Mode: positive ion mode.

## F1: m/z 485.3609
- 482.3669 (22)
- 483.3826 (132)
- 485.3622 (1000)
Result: Composition C29H50NaO4+; not identified further. This ion alone may not settle the call. Retention 8.3 min.

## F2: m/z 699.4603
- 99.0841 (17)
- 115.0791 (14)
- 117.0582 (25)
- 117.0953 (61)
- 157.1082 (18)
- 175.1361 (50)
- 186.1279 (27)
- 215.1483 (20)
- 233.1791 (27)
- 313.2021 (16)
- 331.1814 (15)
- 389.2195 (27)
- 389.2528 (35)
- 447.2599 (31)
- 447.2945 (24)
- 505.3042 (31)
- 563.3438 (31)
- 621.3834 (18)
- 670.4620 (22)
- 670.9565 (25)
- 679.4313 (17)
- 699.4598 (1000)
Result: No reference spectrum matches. No formula scored well. Retention 8.6 min.

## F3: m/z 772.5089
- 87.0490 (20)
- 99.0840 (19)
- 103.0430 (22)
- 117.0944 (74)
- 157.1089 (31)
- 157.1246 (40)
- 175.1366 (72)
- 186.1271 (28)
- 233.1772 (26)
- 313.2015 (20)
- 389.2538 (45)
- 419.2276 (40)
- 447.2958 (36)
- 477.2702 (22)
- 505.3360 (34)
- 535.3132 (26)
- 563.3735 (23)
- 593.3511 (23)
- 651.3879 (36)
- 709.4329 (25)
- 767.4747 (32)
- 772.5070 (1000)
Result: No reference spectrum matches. No formula scored well. Retention 8.7 min.

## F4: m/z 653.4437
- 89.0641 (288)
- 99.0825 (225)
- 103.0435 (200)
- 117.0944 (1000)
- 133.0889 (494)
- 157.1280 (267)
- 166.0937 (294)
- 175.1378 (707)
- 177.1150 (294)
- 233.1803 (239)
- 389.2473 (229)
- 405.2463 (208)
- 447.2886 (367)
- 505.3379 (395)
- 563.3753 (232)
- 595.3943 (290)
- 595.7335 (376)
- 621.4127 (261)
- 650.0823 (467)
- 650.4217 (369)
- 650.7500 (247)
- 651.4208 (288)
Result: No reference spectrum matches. No formula scored well. Retention 8.7 min.

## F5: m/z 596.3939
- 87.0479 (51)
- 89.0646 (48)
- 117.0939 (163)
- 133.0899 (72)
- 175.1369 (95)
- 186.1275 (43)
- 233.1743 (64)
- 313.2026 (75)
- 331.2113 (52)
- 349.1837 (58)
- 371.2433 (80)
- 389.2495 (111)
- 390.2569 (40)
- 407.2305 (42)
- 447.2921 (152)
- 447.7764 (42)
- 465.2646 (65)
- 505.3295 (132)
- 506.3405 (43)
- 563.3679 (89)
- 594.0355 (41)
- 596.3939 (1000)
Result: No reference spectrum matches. No formula scored well. Mass differences fit C3H9NO2 to 505.3295. Retention 8.9 min.

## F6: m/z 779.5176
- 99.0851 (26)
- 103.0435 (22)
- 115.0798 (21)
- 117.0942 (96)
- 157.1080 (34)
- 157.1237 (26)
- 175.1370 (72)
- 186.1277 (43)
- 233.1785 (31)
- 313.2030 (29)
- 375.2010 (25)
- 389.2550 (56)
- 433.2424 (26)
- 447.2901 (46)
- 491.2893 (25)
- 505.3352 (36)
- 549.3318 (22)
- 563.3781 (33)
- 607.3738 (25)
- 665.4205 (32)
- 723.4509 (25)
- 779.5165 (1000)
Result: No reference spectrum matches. No formula scored well. Mass differences fit C4H8 to 723.4509. Retention 8.9 min.

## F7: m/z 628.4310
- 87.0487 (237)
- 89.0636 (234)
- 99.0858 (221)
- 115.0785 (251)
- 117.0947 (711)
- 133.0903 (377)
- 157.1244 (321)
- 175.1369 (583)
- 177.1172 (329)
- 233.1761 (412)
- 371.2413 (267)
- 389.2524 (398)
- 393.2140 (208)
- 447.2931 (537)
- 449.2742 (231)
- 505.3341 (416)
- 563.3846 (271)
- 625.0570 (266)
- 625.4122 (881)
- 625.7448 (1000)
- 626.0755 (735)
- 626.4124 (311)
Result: Reads as siloxane background ion. This scan alone may not settle the call. Retention 9.0 min.

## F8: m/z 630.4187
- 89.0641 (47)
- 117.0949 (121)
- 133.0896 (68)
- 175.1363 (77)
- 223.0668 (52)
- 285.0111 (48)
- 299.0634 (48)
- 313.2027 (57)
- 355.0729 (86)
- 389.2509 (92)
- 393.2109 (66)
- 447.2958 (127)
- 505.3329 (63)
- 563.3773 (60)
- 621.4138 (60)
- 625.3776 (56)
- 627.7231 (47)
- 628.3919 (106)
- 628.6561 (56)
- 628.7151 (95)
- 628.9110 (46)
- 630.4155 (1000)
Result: Reads as siloxane background ion. This scan alone may not settle the call. Retention 9.0 min.

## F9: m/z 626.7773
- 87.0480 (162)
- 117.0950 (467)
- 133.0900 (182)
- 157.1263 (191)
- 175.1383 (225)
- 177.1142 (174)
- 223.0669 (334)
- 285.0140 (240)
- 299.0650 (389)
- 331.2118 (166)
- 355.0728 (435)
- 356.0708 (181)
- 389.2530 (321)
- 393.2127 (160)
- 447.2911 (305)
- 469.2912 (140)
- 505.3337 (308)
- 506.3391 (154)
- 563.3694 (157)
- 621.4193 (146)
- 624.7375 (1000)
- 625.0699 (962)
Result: Reads as siloxane background ion. Retention 9.0 min.

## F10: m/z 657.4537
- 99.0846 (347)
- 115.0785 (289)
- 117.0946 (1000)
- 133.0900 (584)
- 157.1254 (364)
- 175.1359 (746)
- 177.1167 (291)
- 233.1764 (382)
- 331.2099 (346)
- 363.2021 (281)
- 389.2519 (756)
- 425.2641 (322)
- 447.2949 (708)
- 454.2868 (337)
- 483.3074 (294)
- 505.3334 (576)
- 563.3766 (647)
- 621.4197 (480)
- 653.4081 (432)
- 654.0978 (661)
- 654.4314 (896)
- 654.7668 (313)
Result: Best ion formula, uncertain: C34H66NaO10+. The call may need more than this one scan. Some main peaks are unassigned, so the spectrum may be mixed. Retention 9.6 min.

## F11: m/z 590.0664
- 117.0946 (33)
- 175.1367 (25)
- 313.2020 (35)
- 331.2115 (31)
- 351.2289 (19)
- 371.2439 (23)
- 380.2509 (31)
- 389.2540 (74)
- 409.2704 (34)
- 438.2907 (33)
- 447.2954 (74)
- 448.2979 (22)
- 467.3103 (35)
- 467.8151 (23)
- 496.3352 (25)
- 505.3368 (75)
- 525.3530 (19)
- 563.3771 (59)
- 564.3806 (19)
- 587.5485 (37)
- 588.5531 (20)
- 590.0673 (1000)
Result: Reads as inorganic or metal-containing ion. This scan alone may not settle the call. Retention 10.1 min.

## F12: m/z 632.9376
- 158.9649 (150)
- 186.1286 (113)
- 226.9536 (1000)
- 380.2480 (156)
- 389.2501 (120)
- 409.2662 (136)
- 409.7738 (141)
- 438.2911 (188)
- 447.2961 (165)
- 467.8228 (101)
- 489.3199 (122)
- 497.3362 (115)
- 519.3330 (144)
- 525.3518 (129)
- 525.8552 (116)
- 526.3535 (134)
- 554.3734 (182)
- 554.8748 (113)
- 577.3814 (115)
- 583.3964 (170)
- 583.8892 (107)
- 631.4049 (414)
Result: Reads as inorganic or metal-containing ion. This scan alone may not settle the call. Retention 12.0 min.

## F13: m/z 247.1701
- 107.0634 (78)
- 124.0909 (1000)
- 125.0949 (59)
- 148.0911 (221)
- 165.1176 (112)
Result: Best ion formula, uncertain: C12H19N6+. This scan alone may not settle the call. Some main peaks are unassigned, so the spectrum may be mixed. Retention 12.3 min.

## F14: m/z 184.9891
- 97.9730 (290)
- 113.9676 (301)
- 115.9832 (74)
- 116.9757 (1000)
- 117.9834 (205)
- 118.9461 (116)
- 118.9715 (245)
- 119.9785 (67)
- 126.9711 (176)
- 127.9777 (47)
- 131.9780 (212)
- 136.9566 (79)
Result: Reads as inorganic or metal-containing ion. Retention 12.4 min.

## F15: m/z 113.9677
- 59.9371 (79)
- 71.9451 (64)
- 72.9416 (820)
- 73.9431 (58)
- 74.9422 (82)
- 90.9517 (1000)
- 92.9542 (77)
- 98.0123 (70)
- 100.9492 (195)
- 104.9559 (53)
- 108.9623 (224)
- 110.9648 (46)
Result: Reads as inorganic or metal-containing ion. Retention 12.4 min.

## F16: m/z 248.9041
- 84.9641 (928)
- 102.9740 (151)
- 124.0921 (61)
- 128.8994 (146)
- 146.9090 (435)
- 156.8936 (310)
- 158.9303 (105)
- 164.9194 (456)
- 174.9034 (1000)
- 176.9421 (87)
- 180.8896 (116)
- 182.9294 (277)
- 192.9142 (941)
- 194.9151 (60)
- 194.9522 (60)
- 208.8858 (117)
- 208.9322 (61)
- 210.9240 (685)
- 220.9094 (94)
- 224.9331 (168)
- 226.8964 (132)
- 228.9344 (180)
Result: Reads as inorganic or metal-containing ion. Retention 12.4 min.

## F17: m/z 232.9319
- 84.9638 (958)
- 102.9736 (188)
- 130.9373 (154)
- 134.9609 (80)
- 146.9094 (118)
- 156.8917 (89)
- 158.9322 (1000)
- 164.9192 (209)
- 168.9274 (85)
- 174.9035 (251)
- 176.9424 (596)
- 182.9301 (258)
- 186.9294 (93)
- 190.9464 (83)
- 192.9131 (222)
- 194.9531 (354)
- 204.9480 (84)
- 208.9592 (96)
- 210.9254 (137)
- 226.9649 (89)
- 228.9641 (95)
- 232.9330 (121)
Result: Reads as inorganic or metal-containing ion. Retention 12.5 min.

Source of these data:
Species: Mus musculus
Instrument: impact
Study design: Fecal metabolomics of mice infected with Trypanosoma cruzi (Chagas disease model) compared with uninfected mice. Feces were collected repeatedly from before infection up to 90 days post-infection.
Material: feces
Method: LC-MS C18 positive ESI, maXis Impact
Latitude and longitude as deposited: 32.84 N, 117.26 W
Extract: 50% methanol
Time: day 35 post-infection
Health: Chagas disease (infected)
Infection phase: post
Treatment: Trypanosoma cruzi infection (CL+Luc)
